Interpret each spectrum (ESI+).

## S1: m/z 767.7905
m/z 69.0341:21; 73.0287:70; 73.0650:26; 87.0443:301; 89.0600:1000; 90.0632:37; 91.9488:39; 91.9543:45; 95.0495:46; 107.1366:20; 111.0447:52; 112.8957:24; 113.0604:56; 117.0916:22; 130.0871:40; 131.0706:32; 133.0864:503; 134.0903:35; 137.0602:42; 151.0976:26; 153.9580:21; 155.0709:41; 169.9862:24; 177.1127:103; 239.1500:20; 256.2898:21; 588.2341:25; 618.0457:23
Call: Fragments with one fitting formula: 89.0600 C4H9O2+, 87.0443 C4H7O2+, 73.0287 C3H5O2+. Often a marker: 89.0600 (polyethylene glycol unit); isomers are possible. Formula: undetermined. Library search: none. RT 74 s. CE 27.5.

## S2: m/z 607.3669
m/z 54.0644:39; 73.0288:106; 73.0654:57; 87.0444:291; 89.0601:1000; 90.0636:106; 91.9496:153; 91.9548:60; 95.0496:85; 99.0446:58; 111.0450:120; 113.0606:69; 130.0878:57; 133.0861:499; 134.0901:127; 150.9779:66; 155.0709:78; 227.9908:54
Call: Fragments with one fitting formula: 130.0878 C6H12NO2+, 111.0450 C6H7O2+, 89.0601 C4H9O2+, 87.0444 C4H7O2+, 73.0288 C3H5O2+. Often a marker: 89.0601 (polyethylene glycol unit); isomers are possible. Formula: undetermined. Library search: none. RT 74 s. CE 27.5.

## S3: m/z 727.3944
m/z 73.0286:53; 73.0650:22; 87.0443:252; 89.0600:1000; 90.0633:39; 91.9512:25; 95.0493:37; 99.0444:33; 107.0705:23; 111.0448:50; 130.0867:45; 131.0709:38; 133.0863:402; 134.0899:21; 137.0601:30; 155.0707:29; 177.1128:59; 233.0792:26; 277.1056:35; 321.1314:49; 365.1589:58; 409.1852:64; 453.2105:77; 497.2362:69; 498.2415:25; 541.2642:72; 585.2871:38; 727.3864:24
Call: Fragments with one fitting formula: 89.0600 C4H9O2+, 87.0443 C4H7O2+, 73.0286 C3H5O2+. Often a marker: 89.0600 (polyethylene glycol unit); isomers are possible. Formula: undetermined. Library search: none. RT 80 s. CE 27.5.

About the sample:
Sample origin: Mus musculus
Instrument: Thermo Q Exactive Orbitrap
Medium: control diet
Material: blood plasma
Treatment: dimethyl fumarate
Run details: diet: ctrl; sample source: Plasma; chromatography: Reversed phase; Thermo Acclaim C30 (150 x 2.1mm,3um)
Dataset: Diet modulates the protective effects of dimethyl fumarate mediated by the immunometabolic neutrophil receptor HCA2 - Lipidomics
